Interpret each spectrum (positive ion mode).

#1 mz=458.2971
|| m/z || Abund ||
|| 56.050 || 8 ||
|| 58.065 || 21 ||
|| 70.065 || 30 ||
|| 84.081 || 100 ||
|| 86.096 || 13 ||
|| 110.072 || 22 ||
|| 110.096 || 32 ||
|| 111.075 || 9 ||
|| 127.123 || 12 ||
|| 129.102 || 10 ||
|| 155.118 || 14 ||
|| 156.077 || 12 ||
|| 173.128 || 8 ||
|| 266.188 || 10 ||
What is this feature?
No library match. Candidate ion formulas, none certain: C21H40N5O6+ (score 0.50, explains 87%). If right, neutral C21H39N5O6, [M+H]+. Under C21H40N5O6+: peaks explained: 173.128 C8H17N2O2+, 156.077 C6H10N3O2+, 155.118 C8H15N2O+, 129.102 C6H13N2O+, 127.123 C7H15N2+, 110.096 C7H12N+, 110.072 C5H8N3+, 86.096 C5H12N+, 84.081 C5H10N+, 70.065 C4H8N+, 58.065 C3H8N+, 56.050 C3H6N+. It comes off at 609 s. Energy setting: 50.

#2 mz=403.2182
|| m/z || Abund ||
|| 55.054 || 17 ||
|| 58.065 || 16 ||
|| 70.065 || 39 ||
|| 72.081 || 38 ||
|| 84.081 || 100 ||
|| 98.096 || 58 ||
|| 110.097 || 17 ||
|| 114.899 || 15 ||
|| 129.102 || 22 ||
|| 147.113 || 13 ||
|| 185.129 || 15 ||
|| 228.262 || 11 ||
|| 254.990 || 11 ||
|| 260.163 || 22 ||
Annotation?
C17H31N4O7+; most likely C17H30N4O7 as [M+H]+. No structure assigned. It comes off at 610 s. Energy setting: 50.
Assigned peaks: 260.163 C14H20N4O+•; 185.129 C9H17N2O2+; 147.113 C6H15N2O2+; 129.102 C6H13N2O+; 110.097 C7H12N+; 98.096 C6H12N+; 84.081 C5H10N+; 72.081 C4H10N+; 70.065 C4H8N+; 58.065 C3H8N+; 55.054 C4H7+

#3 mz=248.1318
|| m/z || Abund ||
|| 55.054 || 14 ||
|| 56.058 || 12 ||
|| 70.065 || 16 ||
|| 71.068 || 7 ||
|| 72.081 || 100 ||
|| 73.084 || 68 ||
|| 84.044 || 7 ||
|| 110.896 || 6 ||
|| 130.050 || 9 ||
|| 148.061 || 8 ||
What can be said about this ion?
Tentatively Val-Glu, CC(C)C(N)C(=O)NC(CCC(=O)O)C(=O)O or a related isomer (C10H18N2O5, [M+H]+). Likely class: Carboxylic acids and derivatives. What was isolated is the M+1 isotope of that ion. It comes off at 610 s. Energy setting: 50.

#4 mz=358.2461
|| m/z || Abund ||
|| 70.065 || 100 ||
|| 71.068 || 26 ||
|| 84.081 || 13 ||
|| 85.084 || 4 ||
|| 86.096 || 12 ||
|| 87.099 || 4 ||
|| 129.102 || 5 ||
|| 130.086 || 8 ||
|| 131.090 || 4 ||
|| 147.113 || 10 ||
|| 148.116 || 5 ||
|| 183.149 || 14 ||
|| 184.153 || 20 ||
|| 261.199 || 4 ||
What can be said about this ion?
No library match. No formula scored well. Small ions: 147.113 C6H15N2O2+, 130.086 C6H12NO2+, 86.096 C5H12N+, 84.081 C5H10N+, 70.065 C4H8N+. Commonly read as 70.065 (proline immonium), though other structures fit. The spectrum may be mixed. It comes off at 610 s. Energy setting: 50.

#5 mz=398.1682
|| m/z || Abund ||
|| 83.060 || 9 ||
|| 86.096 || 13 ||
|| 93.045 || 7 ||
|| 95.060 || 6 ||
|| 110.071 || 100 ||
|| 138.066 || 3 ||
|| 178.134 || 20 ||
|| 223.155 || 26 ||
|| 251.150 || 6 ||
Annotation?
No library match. No formula scored well. Small ions: 110.071 C5H8N3+, 95.060 C5H7N2+, 93.045 C5H5N2+, 86.096 C5H12N+, 83.060 C4H7N2+. Commonly read as 110.071 (histidine immonium), though other structures fit. The spectrum may be mixed. It comes off at 610 s. Energy setting: 50.

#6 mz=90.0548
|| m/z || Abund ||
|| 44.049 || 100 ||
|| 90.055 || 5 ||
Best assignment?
Composition C3H8NO2+; not identified further. This scan alone may not settle the call. It comes off at 611 s. Energy setting: 50.
Ranked candidates for C3H7NO2 [M+H]+: Alanine, CC(N)C(=O)O: 10%; Sarcosine, CNCC(=O)O: 4%; beta-Alanine, NCCC(=O)O: 3%; something else: 83%
Assigned peaks: 90.055 precursor; 44.049 C2H6N+ (loss of CH2O2)

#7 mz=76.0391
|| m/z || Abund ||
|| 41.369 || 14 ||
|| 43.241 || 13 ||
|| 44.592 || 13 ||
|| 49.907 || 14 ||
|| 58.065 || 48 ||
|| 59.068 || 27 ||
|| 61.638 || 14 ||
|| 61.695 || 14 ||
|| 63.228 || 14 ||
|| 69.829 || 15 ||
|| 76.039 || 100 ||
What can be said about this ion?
Ion formula probably C2H6NO2+. Much of the strong signal is not assigned to this ion. It comes off at 611 s. Energy setting: 50.

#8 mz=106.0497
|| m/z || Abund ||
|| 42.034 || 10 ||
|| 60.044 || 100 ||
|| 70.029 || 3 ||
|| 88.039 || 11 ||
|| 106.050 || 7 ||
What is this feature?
Likely SERINE, NC(CO)C(=O)O (C3H7NO3, [M+H]+). Likely class: Carboxylic acids and derivatives. It comes off at 612 s. Energy setting: 50.
Ranked candidates for C3H7NO3 [M+H]+: SERINE, NC(CO)C(=O)O: 72%; something else: 28%
Assigned peaks: 106.050 precursor; 88.039 C3H6NO2+ (loss of H2O); 60.044 C2H6NO+ (loss of CH2O2); 42.034 C2H4N+ (loss of CH2O2 + H2O)

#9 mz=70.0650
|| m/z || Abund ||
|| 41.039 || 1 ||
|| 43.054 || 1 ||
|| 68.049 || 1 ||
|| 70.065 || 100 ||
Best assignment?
Composition C4H8N+; not identified further. It comes off at 612 s. Energy setting: 50.
Assigned peaks: 70.065 precursor; 43.054 C3H7+ (loss of HCN); 41.039 C3H5+ (loss of CH3N)

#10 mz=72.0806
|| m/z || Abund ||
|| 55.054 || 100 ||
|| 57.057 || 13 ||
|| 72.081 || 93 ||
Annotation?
Composition C4H10N+; not identified further. Possibly formed in the source. It comes off at 612 s. Energy setting: 50.
Assigned peaks: 72.081 precursor; 55.054 C4H7+ (loss of NH3)

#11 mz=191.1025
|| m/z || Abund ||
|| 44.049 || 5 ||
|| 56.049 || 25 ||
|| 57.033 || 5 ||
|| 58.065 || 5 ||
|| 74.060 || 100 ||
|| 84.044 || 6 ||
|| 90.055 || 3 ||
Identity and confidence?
Tentatively H-thr-ala-oh, CC(NC(=O)C(N)C(C)O)C(=O)O or a related isomer (C7H14N2O4, [M+H]+). Likely class: Carboxylic acids and derivatives. It comes off at 612 s. Energy setting: 50.
Ranked candidates for C7H14N2O4 [M+H]+: H-thr-ala-oh, CC(NC(=O)C(N)C(C)O)C(=O)O: 65%; something else: 35%
Assigned peaks: 84.044 C4H6NO+; 74.060 C3H8NO+; 58.065 C3H8N+; 57.033 C3H5O+; 56.049 C3H6N+; 44.049 C2H6N+

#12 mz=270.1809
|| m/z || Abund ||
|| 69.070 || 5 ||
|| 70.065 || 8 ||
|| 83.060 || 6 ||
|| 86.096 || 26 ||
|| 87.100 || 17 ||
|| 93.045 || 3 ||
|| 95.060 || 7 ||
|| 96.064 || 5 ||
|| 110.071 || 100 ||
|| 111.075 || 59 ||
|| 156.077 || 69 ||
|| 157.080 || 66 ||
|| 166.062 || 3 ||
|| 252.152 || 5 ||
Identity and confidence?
Composition C13H24N3O3+; not identified further. Likely class: Carboxylic acids and derivatives. This scan alone may not settle the call. The spectrum may be mixed. It comes off at 612 s. Energy setting: 50.
Assigned peaks: 156.077 C6H10N3O2+; 110.071 C5H8N3+; 95.060 C5H7N2+; 86.096 C5H12N+; 83.060 C4H7N2+; 70.065 C4H8N+; 69.070 C5H9+

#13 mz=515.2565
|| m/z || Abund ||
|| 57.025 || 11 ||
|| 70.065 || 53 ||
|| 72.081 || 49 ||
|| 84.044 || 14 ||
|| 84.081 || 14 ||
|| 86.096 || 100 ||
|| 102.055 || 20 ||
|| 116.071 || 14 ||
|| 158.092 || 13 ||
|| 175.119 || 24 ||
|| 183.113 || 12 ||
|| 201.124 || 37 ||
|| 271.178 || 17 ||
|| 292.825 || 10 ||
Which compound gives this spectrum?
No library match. No formula scored well. Small ions: 158.092 C6H12N3O2+, 116.071 C5H10NO2+, 102.055 C4H8NO2+, 86.096 C5H12N+, 84.081 C5H10N+, 84.044 C4H6NO+, 72.081 C4H10N+, 70.065 C4H8N+. Commonly read as 86.096 (leucine or isoleucine immonium), 70.065 (proline immonium), though other structures fit. It comes off at 612 s. Energy setting: 50.

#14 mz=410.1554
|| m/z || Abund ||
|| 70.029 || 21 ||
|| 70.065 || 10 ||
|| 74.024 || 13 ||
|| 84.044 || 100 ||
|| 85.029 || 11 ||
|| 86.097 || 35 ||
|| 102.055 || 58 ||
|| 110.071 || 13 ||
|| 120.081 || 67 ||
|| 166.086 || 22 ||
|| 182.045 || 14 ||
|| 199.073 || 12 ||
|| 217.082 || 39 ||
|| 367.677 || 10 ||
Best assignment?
C18H24N3O8+; most likely C18H23N3O8 as [M+H]+. No structure assigned. It comes off at 612 s. Energy setting: 50.
Ranked candidates for C18H23N3O8 [M+H]+: Asp-Glu-Phe, NC(CC(=O)O)C(=O)NC(CCC(=O)O)C(=O)NC(Cc1ccccc1)C(=O)O: 30%; Glu-Asp-Phe, NC(CCC(=O)O)C(=O)NC(CC(=O)O)C(=O)NC(Cc1ccccc1)C(=O)O: 11%; something else: 59%
Assigned peaks: 217.082 C8H13N2O5+; 199.073 C11H9N3O+•; 182.045 C8H8NO4+; 166.086 C9H12NO2+; 120.081 C8H10N+; 110.071 C5H8N3+; 102.055 C4H8NO2+; 86.097 C5H12N+; 85.029 C4H5O2+; 84.044 C4H6NO+; 74.024 C2H4NO2+; 70.065 C4H8N+; 70.029 C3H4NO+

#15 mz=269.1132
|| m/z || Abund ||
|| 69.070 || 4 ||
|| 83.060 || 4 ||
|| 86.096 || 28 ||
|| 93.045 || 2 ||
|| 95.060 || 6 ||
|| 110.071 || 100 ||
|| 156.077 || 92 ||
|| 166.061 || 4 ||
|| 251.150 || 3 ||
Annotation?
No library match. No formula scored well. Small ions: 110.071 C5H8N3+, 95.060 C5H7N2+, 86.096 C5H12N+. Commonly read as 110.071 (histidine immonium), 86.096 (leucine or isoleucine immonium), though other structures fit. The spectrum may be mixed. It comes off at 612 s. Energy setting: 50.

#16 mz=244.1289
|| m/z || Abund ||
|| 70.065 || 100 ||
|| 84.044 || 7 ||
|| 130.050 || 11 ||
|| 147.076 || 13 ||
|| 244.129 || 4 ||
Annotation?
[M+H]+ of C10H17N3O4; probably Pro-Gln, NC(=O)CCC(NC(=O)C1CCCN1)C(=O)O or a near isomer. Likely class: Carboxylic acids and derivatives. It comes off at 613 s. Energy setting: 50.
Ranked candidates for C10H17N3O4 [M+H]+: Pro-Gln, NC(=O)CCC(NC(=O)C1CCCN1)C(=O)O: 83%; something else: 17%
Assigned peaks: 244.129 precursor; 147.076 C5H11N2O3+ (loss of C5H7NO); 130.050 C5H8NO3+; 84.044 C4H6NO+; 70.065 C4H8N+

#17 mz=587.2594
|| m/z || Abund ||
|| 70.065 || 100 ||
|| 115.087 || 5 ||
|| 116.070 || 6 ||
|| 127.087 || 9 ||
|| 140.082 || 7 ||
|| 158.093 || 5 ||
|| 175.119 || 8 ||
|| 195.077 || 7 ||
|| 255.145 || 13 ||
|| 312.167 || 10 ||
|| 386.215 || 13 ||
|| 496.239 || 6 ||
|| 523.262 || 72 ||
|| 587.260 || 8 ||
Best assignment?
C23H39N8O8S+; most likely C23H38N8O8S as [M+H]+. No structure assigned. Likely class: Polypeptides. It comes off at 613 s. Energy setting: 50.
Ranked candidates for C23H38N8O8S [M+H]+: CS(=O)CCC(NC(=O)C1CCC(=O)N1)C(=O)NCC(=O)N1CCCC1C(=O)NC(CCCNC(=N)N)C(=O)O (in silico): 16%; something else: 84%
Assigned peaks: 587.260 precursor; 523.262 C22H35N8O7+ (loss of CH4OS); 496.239 C22H34N5O8+ (loss of CH5N3S); 386.215 C15H28N7O5+; 312.167 C13H22N5O4+; 175.119 C6H15N4O2+; 158.093 C6H12N3O2+; 140.082 C6H10N3O+; 127.087 C6H11N2O+; 116.070 C5H10NO2+; 115.087 C5H11N2O+; 70.065 C4H8N+

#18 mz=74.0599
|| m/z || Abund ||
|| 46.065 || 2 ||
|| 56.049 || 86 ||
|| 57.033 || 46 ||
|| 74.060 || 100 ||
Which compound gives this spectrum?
Composition C3H8NO+; not identified further. Possibly formed in the source. It comes off at 613 s. Energy setting: 50.
Assigned peaks: 74.060 precursor; 57.033 C3H5O+ (loss of NH3); 56.049 C3H6N+ (loss of H2O)

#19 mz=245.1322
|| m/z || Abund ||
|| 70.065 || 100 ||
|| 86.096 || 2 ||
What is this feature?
[M+H]+ of C10H17N3O4; probably Pro-Gln, NC(=O)CCC(NC(=O)C1CCCN1)C(=O)O or a near isomer. Likely class: Carboxylic acids and derivatives. What was isolated is the M+1 isotope of that ion. The spectrum may be mixed. It comes off at 613 s. Energy setting: 50.

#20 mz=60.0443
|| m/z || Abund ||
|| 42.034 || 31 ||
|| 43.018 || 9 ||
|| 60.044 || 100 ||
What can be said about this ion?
Composition C2H6NO+; not identified further. Possibly formed in the source. It comes off at 614 s. Energy setting: 50.
Assigned peaks: 60.044 precursor; 43.018 C2H3O+ (loss of NH3); 42.034 C2H4N+ (loss of H2O)

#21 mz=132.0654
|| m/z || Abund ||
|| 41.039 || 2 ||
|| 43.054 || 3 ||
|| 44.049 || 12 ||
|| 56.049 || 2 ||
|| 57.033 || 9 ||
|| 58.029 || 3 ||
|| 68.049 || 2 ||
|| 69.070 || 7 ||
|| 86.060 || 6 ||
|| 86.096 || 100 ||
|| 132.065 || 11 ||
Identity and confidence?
Composition C5H10NO3+; not identified further. Much of the strong signal is not assigned to this ion. The spectrum may be mixed. It comes off at 614 s. Energy setting: 50.

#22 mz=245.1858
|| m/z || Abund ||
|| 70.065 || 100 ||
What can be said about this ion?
C12H25N2O3+; most likely C12H24N2O3 as [M+H]+. No structure assigned. The spectrum may be mixed. It comes off at 616 s. Energy setting: 50.
Assigned peaks: 70.065 C4H8N+

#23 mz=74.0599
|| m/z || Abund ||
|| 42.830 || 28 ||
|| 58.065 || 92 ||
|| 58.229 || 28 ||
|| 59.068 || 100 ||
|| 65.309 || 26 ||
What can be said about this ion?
Composition C3H8NO+; not identified further. This scan alone may not settle the call. Much of the strong signal is not assigned to this ion. It comes off at 616 s. Energy setting: 50.

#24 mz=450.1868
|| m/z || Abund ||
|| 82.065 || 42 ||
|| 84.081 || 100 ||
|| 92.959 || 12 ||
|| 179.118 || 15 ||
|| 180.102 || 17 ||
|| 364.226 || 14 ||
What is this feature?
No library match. Candidate ion formulas, none certain: C21H28N3O8+ (score 0.67, explains 77%). If right, neutral C21H27N3O8, [M+H]+. Under C21H28N3O8+: peaks explained: 180.102 C10H14NO2+, 179.118 C10H15N2O+, 84.081 C5H10N+, 82.065 C5H8N+. It comes off at 616 s. Energy setting: 50.

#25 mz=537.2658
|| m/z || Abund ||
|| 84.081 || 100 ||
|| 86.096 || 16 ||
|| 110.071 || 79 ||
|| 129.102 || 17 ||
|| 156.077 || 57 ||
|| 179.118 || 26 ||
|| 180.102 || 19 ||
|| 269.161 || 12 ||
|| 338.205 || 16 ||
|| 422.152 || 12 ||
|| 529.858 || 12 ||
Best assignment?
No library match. No formula scored well. Small ions: 156.077 C6H10N3O2+, 129.102 C6H13N2O+, 110.071 C5H8N3+, 86.096 C5H12N+, 84.081 C5H10N+. Commonly read as 110.071 (histidine immonium), 86.096 (leucine or isoleucine immonium), 84.081 (lysine or pipecolate immonium), though other structures fit. It comes off at 616 s. Energy setting: 50.

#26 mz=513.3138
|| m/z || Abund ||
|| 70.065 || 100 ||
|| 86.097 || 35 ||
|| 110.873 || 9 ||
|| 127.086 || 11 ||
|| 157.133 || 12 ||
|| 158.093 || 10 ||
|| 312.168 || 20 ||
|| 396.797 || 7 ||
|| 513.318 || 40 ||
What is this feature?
C22H41N8O6+; most likely C22H40N8O6 as [M+H]+. No structure assigned. Likely class: Polypeptides. It comes off at 616 s. Energy setting: 50.
Assigned peaks: 513.318 precursor; 312.168 C15H24N2O5+•; 157.133 C8H17N2O+; 127.086 C6H11N2O+; 86.097 C5H12N+; 70.065 C4H8N+

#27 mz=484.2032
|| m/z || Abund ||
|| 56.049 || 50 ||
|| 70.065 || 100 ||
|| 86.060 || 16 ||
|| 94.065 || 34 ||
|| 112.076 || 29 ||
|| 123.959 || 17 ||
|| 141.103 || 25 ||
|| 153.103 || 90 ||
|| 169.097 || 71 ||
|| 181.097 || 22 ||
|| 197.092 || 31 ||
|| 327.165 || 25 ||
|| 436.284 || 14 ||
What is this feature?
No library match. No formula scored well. Small ions: 169.097 C8H13N2O2+, 112.076 C6H10NO+, 94.065 C6H8N+, 86.060 C4H8NO+, 70.065 C4H8N+, 56.049 C3H6N+. Commonly read as 70.065 (proline immonium), though other structures fit. It comes off at 616 s. Energy setting: 50.

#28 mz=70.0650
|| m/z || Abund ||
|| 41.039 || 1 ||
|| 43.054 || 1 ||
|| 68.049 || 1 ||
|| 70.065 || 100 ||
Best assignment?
Composition C4H8N+; not identified further. Possibly formed in the source. It comes off at 616 s. Energy setting: 50.
Assigned peaks: 70.065 precursor; 43.054 C3H7+ (loss of HCN); 41.039 C3H5+ (loss of CH3N)

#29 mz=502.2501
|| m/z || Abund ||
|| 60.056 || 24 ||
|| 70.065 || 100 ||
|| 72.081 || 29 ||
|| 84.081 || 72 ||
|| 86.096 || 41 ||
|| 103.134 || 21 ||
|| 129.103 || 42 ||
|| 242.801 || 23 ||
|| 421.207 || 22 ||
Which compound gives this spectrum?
Ion formula probably C21H36N5O9+. It comes off at 617 s. Energy setting: 50.
Assigned peaks: 421.207 C20H29N4O6+ (loss of CH7NO3); 129.103 C6H13N2O+; 86.096 C5H12N+; 84.081 C5H10N+; 72.081 C4H10N+; 70.065 C4H8N+

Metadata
Species: Escherichia coli
Instrument: Thermo Orbitrap Exploris 240
Dose: 4x MIC
Material: culture supernatant
Strain: clinical isolate
Time: 2 h
Study: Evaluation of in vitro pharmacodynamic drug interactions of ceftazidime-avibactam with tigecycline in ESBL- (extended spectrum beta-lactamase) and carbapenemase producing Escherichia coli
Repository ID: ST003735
